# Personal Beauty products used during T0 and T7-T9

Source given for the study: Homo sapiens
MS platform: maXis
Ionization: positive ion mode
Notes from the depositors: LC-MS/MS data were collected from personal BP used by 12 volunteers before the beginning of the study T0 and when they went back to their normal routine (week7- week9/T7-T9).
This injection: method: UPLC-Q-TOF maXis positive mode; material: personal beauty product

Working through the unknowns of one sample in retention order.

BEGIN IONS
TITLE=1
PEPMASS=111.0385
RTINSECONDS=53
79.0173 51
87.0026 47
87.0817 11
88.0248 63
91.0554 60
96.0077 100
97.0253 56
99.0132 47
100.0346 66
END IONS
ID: Formula: undetermined. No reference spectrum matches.

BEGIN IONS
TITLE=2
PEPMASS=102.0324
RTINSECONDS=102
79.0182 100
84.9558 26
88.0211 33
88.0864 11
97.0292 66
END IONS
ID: Formula: undetermined. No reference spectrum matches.

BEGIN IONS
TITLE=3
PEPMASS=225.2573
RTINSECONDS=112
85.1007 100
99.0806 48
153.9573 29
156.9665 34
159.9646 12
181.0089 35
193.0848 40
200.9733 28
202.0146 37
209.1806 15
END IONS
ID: Ion formula probably C16H33+. Much of the strong signal is not assigned to this ion.

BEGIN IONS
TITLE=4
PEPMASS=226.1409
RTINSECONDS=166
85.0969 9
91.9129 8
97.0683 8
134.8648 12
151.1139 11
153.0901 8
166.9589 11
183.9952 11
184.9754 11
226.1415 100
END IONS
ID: Ion formula probably C10H21NNaO3+. Another ion of the same compound would help confirm this.

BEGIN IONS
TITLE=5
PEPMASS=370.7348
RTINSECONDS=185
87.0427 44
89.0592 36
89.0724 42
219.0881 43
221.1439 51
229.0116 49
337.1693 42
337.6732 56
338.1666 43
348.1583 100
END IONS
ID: Fragments with one fitting formula: 89.0592 C4H9O2+, 87.0427 C4H7O2+. Formula: undetermined. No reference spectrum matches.

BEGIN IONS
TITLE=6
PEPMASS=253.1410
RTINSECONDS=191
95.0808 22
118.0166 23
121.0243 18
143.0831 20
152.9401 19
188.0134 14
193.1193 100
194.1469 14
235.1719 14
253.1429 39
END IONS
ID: Ion formula probably C12H22NaO4+.

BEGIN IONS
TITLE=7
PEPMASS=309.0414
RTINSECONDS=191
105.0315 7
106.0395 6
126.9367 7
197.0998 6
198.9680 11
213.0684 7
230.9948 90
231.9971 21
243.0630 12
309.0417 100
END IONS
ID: Tentatively Sulisobenzone, COc1cc(O)c(C(=O)c2ccccc2)cc1S(=O)(=O)O (C14H12O6S, [M+H]+). Class: Benzene and substituted derivatives.
Chance of each structure for C14H12O6S [M+H]+: 61% Sulisobenzone, COc1cc(O)c(C(=O)c2ccccc2)cc1S(=O)(=O)O; 4% 3-benzoyl-6-hydroxy-2-methoxybenzenesulfonic acid, COc1c(C(=O)c2ccccc2)ccc(O)c1S(=O)(=O)O; 3% 3-benzoyl-2-hydroxy-6-methoxybenzenesulfonic acid, COc1ccc(C(=O)c2ccccc2)c(O)c1S(=O)(=O)O; 32% something else
Annotated peaks: 230.9948 C8H7O6S+ loss of C6H6; 243.0630 C14H11O4+ loss of H2O2S; 309.0417 C14H13O6S+ (precursor)

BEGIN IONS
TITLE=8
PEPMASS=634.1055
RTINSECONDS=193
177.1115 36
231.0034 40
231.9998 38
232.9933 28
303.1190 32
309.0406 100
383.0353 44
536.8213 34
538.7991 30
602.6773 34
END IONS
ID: Tentatively Sulisobenzone, COc1cc(O)c(C(=O)c2ccccc2)cc1S(=O)(=O)O (C14H12O6S, [2M+NH4]+). Class: Benzene and substituted derivatives. Another ion of the same compound would help confirm this.
Annotated peaks: 177.1115 C8H17O4+

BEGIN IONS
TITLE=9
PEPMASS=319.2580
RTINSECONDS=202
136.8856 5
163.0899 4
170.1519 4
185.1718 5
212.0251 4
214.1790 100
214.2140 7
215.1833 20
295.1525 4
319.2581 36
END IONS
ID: Candidate ion formulas, none certain: C16H35N2O4+ 0.10. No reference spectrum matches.

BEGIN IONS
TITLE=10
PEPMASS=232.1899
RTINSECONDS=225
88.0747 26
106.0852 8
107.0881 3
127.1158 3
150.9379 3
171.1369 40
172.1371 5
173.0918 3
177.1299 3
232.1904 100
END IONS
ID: Tentatively N,N-bis(2-hydroxyethyl)octanamide, CCCCCCCC(=O)N(CCO)CCO (C12H25NO3, [M+H]+). A better scan would help confirm this.
Chance of each structure for C12H25NO3 [M+H]+: 61% N,N-bis(2-hydroxyethyl)octanamide, CCCCCCCC(=O)N(CCO)CCO; 39% something else
Annotated peaks: 88.0747 C4H10NO+ loss of C8H16O2; 106.0852 C4H12NO2+ loss of C8H14O; 171.1369 C10H19O2+ loss of C2H7NO; 232.1904 C12H26NO3+ (precursor)

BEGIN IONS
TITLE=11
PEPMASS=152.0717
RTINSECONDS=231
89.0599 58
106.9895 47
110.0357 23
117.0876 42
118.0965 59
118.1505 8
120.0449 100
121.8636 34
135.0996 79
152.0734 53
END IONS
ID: Precursor loses CH4O to 120.0449. Formula: undetermined. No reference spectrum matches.

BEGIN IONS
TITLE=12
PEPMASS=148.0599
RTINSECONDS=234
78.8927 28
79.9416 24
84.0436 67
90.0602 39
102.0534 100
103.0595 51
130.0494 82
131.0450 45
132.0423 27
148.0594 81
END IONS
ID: The ion is C5H10NO4+.

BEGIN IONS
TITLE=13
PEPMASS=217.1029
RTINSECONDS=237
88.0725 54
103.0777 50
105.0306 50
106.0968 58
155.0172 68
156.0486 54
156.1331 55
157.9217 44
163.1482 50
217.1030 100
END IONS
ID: Fragments with one fitting formula: 106.0968 C3H12N3O+. Formula: undetermined. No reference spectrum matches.

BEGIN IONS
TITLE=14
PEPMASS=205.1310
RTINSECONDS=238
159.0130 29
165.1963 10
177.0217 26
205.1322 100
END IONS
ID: The ion is C10H18N2NaO+. Another ion of the same compound would help confirm this.

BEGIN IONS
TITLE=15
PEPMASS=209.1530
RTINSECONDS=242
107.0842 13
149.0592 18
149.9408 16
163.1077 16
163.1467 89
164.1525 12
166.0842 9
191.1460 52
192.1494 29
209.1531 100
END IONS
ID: Ion formula probably C13H21O2+.
Annotated peaks: 107.0842 C8H11+ loss of C5H10O2; 163.1467 C12H19+ loss of CH2O2; 209.1531 C13H21O2+ (precursor)
